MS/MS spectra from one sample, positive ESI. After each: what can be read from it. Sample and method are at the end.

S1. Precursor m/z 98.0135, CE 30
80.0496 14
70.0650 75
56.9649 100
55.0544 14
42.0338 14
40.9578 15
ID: Not annotated. The spectrum may be mixed. Observed at 465 s.

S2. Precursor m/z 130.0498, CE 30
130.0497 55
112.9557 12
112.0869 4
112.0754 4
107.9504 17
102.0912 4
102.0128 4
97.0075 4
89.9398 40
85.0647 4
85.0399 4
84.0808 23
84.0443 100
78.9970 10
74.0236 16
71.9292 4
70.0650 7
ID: Ion C5H8NO3+, likely [M+H]+ of C5H7NO3; structure open. The spectrum may be mixed. Observed at 479 s.
Assigned peaks: 74.0236 = C2H4NO2+ (C3H4O lost); 84.0443 = C4H6NO+ (CH2O2 lost); 130.0497 = C5H8NO3+ precursor
Ranked candidates for C5H7NO3 [M+H]+: Pyroglutamic acid, O=C1CCC(C(=O)O)N1, p=7%; 4-Oxoproline, O=C1CNC(C(=O)O)C1, p=4%; [(2R)-5-oxopyrrolidin-2-yl] formate, O=COC1CCC(=O)N1, p=3%; something else, p=86%

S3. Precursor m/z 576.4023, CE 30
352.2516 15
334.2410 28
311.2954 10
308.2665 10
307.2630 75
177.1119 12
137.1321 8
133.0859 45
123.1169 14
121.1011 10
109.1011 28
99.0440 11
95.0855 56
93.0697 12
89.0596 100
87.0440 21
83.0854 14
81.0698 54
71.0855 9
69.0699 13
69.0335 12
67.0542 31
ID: Candidate ion formulas, none certain: C30H59NO7P+ 0.80. Top candidate: [M+H]+ of C30H58NO7P. Under C30H59NO7P+: fragments: 307.2630 C20H35O2+, 137.1321 C10H17+, 123.1169 C9H15+, 121.1011 C9H13+, 109.1011 C8H13+, 99.0440 C5H7O2+, 95.0855 C7H11+, 93.0697 C7H9+, 87.0440 C4H7O2+, 83.0854 C6H11+, 81.0698 C6H9+, 71.0855 C5H11+, 69.0699 C5H9+, 69.0335 C4H5O+, 67.0542 C5H7+. The spectrum may be mixed. Observed at 411 s.

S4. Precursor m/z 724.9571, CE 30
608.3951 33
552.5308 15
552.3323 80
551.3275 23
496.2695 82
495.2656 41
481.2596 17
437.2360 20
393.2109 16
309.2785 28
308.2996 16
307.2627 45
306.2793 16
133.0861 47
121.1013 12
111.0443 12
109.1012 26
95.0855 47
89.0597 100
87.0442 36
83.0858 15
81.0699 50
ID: By mass alone: 133.0861 C6H13O3+, 121.1013 C9H13+, 111.0443 C6H7O2+, 109.1012 C8H13+, 95.0855 C7H11+, 89.0597 C4H9O2+, 87.0442 C4H7O2+, 83.0858 C6H11+, 81.0699 C6H9+. Possible markers: 133.0861 (polyethylene glycol unit), 89.0597 (polyethylene glycol unit). The spectrum may be mixed. Observed at 393 s.

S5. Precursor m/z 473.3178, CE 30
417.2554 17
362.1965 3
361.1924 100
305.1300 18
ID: Tentative composition C29H46O3P+. Observed at 405 s.
Assigned peaks: 305.1300 = C17H22O3P+ (C12H24 lost); 361.1924 = C21H30O3P+ (C8H16 lost); 417.2554 = C25H38O3P+ (C4H8 lost)
Ranked candidates for C29H45O3P [M+H]+: CC(C)(C)c1ccc(OP(C)(=O)Oc2ccc(C(C)(C)C)cc2C(C)(C)C)c(C(C)(C)C)c1, p=30%; bis(2,4-ditert-butylphenyl) methyl phosphite, COP(Oc1ccc(C(C)(C)C)cc1C(C)(C)C)Oc1ccc(C(C)(C)C)cc1C(C)(C)C, p=11%; Cc1cc(C(C)(C)C)c(OP(O)Oc2ccc(C(C)(C)C)cc2C(C)(C)C)c(C(C)(C)C)c1, p=4%; Cc1cc(C(C)(C)C)cc(C(C)(C)C)c1OP(O)Oc1ccc(C(C)(C)C)cc1C(C)(C)C, p=3%; something else, p=52%

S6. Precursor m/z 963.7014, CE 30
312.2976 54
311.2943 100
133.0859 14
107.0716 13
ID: Ion C48H100NO17+, likely [M+NH4]+ of C48H96O17; structure open. What was isolated is the M+1 isotope of that ion. The spectrum may be mixed. Observed at 424 s.

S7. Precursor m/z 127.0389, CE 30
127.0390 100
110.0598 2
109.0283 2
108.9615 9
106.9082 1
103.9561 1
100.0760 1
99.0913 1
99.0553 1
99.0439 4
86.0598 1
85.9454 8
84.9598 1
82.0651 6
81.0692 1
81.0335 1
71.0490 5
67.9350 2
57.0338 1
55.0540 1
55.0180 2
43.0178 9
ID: Ion formula C6H7O3+; adduct and structure open. Observed at 449 s.

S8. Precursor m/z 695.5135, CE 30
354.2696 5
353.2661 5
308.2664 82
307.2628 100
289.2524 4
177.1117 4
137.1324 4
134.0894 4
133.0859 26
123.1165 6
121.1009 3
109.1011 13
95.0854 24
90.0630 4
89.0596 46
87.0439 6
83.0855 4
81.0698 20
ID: Ion C36H72NO11+, likely [M+NH4]+ of C36H68O11; structure open. What was isolated is the M+1 isotope of that ion. Observed at 429 s.

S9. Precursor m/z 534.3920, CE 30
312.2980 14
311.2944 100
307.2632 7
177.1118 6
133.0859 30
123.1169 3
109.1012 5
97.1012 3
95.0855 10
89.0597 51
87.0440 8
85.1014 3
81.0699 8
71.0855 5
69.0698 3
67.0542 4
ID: Candidate ion formulas, none certain: C28H57NO6P+ 0.63. Under C28H57NO6P+: fragment formulas: 311.2944 C20H39O2+, 307.2632 C20H35O2+, 109.1012 C8H13+, 95.0855 C7H11+, 87.0440 C4H7O2+, 81.0699 C6H9+, 71.0855 C5H11+, 67.0542 C5H7+. The spectrum may be mixed. Observed at 416 s.

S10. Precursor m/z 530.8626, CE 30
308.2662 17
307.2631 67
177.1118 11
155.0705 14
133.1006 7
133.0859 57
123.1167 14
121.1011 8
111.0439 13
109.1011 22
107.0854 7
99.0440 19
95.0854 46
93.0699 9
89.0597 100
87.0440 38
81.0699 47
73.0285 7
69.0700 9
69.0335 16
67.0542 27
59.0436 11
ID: By mass alone: 155.0705 C8H11O3+, 133.0859 C6H13O3+, 123.1167 C9H15+, 121.1011 C9H13+, 111.0439 C6H7O2+, 109.1011 C8H13+, 107.0854 C8H11+, 99.0440 C5H7O2+, 95.0854 C7H11+, 93.0699 C7H9+, 89.0597 C4H9O2+, 87.0440 C4H7O2+, 81.0699 C6H9+, 73.0285 C3H5O2+, 69.0700 C5H9+, 69.0335 C4H5O+, 67.0542 C5H7+. Possible markers: 133.0859 (polyethylene glycol unit), 89.0597 (polyethylene glycol unit). The spectrum may be mixed. Observed at 407 s.

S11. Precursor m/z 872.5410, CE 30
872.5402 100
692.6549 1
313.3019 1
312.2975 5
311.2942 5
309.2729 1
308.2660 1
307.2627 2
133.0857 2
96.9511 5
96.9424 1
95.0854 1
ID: By mass alone: 133.0857 C6H13O3+, 95.0854 C7H11+. Possible markers: 133.0857 (polyethylene glycol unit). Observed at 418 s.

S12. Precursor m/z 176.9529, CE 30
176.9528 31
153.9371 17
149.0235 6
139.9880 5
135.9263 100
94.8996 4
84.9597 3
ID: Likely inorganic or metal-containing ion. Observed at 444 s.

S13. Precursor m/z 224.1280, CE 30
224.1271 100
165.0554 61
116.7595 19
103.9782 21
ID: Ion formula C12H18NO3+; adduct and structure open. This scan alone may not settle the call. Observed at 480 s.
Assigned peaks: 165.0554 = C9H9O3+ (C3H9N lost); 224.1271 = C12H18NO3+ precursor

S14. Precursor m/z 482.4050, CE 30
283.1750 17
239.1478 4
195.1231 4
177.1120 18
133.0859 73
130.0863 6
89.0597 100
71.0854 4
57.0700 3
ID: Ion C25H56NO7+, likely [M+NH4]+ of C25H52O7; structure open. Observed at 407 s.
Assigned peaks: 239.1478 = C10H23O6+; 283.1750 = C12H27O7+ (C13H29N lost)
Ranked candidates for C25H52O7 [M+NH4]+: CCCCCCCCCCCCCOCCOCCOCCOCCOCCOCCO, p=27%; CCCCCCCCCCCC(C)OCCOCCOCCOCCOCCOCCO (in silico), p=8%; something else, p=65%

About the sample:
Organism: Lacticaseibacillus casei
MS platform: Thermo Orbitrap Exploris 120
Sample metadata: dose: 1.5 mM; method: positive ion mode, reversed phase; time: 2 hours; treatment: hydrogen peroxide oxidative stress; material: bacterial cells; genotype: evolved strain; medium: MRS
Dataset: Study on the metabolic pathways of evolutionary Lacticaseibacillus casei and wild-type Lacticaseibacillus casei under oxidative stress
